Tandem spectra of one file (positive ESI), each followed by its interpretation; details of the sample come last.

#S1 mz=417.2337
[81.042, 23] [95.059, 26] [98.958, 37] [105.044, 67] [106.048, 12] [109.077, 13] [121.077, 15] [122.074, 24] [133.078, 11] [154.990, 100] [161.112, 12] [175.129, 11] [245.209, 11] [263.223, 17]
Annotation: Low-mass fragments fit 109.077 C6H9N2+, 105.044 C6H5N2+. tR 5.1 min.

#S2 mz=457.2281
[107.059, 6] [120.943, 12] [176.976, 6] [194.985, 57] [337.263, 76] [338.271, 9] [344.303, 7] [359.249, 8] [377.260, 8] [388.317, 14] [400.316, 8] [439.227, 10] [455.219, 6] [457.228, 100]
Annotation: Losses from the precursor: HPO3 to 377.260, H3PO4 to 359.249. tR 5.2 min.

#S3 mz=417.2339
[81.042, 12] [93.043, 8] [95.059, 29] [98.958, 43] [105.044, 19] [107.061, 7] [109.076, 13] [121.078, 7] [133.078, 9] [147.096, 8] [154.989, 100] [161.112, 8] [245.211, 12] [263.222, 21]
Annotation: Low-mass fragments fit 109.076 C6H9N2+, 107.061 C6H7N2+, 105.044 C6H5N2+. tR 5.0 min.

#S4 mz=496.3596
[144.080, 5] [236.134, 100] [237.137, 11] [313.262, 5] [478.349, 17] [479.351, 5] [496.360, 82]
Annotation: Losses from the precursor: H2O to 478.349. Low-mass fragments fit 144.080 C10H10N+. tR 4.9 min.

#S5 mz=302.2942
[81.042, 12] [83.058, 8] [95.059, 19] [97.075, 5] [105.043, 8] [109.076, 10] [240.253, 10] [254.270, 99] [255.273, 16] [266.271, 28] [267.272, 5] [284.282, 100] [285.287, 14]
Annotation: Losses from the precursor: H2O to 284.282. tR 4.9 min.

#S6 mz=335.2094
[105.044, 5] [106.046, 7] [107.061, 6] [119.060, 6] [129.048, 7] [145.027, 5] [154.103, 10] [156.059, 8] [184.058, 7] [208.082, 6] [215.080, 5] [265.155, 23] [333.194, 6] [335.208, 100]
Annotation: Low-mass fragments fit 119.060 C7H7N2+, 105.044 C6H5N2+. tR 4.5 min.

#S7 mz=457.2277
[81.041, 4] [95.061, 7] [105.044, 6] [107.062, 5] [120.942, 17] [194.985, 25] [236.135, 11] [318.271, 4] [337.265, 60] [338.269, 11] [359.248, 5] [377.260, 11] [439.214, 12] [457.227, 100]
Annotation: Losses from the precursor: HPO3 to 377.260. Low-mass fragments fit 95.061 C5H7N2+. tR 5.1 min.

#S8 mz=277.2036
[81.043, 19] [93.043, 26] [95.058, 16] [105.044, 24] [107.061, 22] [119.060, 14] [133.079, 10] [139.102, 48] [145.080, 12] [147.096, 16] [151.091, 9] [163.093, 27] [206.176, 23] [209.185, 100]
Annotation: Low-mass fragments fit 119.060 C7H7N2+, 107.061 C6H7N2+, 105.044 C6H5N2+. tR 4.5 min.

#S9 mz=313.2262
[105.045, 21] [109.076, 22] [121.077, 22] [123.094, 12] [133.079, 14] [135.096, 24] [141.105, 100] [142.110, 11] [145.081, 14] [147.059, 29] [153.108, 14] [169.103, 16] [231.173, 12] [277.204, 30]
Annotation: Losses from the precursor: 2 H2O to 277.204. Low-mass fragments fit 109.076 C6H9N2+, 105.045 C6H5N2+. tR 4.1 min.

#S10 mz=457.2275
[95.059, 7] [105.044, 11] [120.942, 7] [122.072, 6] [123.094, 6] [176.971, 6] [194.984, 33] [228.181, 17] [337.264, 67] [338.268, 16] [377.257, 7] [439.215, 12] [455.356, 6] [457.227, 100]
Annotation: Losses from the precursor: H2O to 439.215. Low-mass fragments fit 105.044 C6H5N2+. tR 5.1 min.

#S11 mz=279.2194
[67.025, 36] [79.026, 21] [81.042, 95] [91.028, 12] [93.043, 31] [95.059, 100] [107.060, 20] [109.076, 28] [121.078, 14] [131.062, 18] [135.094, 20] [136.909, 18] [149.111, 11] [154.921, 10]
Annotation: Low-mass fragments fit 109.076 C6H9N2+, 107.060 C6H7N2+. tR 5.1 min.

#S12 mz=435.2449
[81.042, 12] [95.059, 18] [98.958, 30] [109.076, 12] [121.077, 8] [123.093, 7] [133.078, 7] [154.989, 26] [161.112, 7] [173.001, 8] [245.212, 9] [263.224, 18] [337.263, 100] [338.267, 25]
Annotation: Low-mass fragments fit 109.076 C6H9N2+. tR 5.0 min.

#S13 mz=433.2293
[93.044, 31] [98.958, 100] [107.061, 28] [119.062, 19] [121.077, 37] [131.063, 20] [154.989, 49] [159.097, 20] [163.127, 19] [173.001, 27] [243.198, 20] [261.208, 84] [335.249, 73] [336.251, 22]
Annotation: Low-mass fragments fit 107.061 C6H7N2+, 93.044 C5H5N2+. tR 4.9 min.

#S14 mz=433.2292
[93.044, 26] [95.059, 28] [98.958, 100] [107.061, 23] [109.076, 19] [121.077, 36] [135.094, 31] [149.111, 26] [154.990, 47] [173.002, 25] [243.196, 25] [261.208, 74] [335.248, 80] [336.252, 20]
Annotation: Low-mass fragments fit 109.076 C6H9N2+. tR 4.8 min.

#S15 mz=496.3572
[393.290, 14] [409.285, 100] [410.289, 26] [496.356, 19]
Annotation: Candidate ion formulas, none certain: C28H51NO4P+ 0.50. tR 5.3 min.

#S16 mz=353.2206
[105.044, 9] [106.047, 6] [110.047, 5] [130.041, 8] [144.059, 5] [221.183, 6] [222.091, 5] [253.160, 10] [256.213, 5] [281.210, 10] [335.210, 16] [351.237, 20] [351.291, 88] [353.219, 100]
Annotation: Ion formula probably C20H30N2NaO2+. A better scan would help confirm this. tR 4.1 min.

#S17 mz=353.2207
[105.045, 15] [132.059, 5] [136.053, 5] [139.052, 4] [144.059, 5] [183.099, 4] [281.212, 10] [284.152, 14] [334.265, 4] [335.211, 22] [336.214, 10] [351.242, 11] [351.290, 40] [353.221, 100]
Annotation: Ion formula probably C20H30N2NaO2+. A better scan would help confirm this. tR 4.1 min.

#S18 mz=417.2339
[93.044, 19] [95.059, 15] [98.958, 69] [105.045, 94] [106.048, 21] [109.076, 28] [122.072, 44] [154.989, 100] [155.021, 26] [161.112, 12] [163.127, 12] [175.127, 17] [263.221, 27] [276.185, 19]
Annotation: Low-mass fragments fit 109.076 C6H9N2+, 105.045 C6H5N2+, 93.044 C5H5N2+. tR 5.1 min.

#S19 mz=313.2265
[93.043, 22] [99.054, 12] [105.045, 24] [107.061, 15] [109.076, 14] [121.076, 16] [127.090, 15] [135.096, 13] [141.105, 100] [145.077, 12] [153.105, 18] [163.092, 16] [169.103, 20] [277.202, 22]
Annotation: Low-mass fragments fit 121.076 C7H9N2+, 109.076 C6H9N2+, 107.061 C6H7N2+, 105.045 C6H5N2+. tR 4.1 min.

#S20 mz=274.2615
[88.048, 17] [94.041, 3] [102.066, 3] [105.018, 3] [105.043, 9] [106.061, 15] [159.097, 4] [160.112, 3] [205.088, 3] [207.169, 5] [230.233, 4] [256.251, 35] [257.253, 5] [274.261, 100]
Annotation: Losses from the precursor: H2O to 256.251. Low-mass fragments fit 102.066 C3H8N3O+. tR 4.2 min.

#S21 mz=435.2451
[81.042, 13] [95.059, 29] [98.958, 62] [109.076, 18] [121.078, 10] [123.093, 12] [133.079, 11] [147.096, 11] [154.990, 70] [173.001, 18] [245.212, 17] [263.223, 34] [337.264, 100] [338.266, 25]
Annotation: Low-mass fragments fit 109.076 C6H9N2+. tR 5.1 min.

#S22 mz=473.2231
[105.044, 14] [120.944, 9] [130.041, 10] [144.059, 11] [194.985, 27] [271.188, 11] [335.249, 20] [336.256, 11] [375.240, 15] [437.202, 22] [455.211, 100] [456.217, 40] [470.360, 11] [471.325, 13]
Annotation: Losses from the precursor: H2O to 455.211, 2 H2O to 437.202. Low-mass fragments fit 105.044 C6H5N2+. Candidate ion formulas, none certain: C24H33N4O4S+ 0.16. tR 4.3 min.

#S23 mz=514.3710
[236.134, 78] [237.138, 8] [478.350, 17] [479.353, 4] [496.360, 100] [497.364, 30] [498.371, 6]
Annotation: Losses from the precursor: H2O to 496.360, 2 H2O to 478.350. tR 4.4 min.

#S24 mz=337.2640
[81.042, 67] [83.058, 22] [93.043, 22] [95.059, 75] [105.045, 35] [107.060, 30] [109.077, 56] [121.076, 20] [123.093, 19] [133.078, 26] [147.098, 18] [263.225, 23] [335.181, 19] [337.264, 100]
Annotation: Low-mass fragments fit 123.093 C7H11N2+, 121.076 C7H9N2+, 107.060 C6H7N2+, 105.045 C6H5N2+. tR 5.0 min.

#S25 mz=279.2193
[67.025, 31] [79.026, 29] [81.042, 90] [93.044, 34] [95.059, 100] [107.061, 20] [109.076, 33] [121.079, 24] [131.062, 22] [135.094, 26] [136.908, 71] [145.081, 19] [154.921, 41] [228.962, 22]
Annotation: Low-mass fragments fit 109.076 C6H9N2+, 107.061 C6H7N2+. tR 5.0 min.

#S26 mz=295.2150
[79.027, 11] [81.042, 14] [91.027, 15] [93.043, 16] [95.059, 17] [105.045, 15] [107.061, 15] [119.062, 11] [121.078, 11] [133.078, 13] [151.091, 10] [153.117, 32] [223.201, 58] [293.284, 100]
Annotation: Low-mass fragments fit 107.061 C6H7N2+, 105.045 C6H5N2+. tR 4.6 min.

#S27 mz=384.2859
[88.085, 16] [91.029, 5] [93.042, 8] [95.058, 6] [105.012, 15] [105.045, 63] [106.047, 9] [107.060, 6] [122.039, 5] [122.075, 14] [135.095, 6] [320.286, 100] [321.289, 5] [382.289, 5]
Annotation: Low-mass fragments fit 107.060 C6H7N2+, 105.045 C6H5N2+. tR 5.4 min.

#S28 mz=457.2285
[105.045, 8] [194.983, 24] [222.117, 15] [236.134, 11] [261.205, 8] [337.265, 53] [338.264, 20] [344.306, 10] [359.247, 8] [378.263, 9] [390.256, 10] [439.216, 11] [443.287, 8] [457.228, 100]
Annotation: Losses from the precursor: H2O to 439.216. tR 5.2 min.

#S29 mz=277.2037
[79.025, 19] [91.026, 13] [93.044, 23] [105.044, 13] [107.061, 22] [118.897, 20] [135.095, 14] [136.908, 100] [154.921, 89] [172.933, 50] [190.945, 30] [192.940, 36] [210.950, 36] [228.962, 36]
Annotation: No confident match or formula. tR 4.8 min.

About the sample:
Source: Xerocomellus atropurpureus
Acquired on: impact HD
Sample: extract: methanol; material: mushroom fruiting body tissue; setting: wild collected, mushroom festival, rural
Project: Mount Pisgah Mushrooms 2019 Samples
Repository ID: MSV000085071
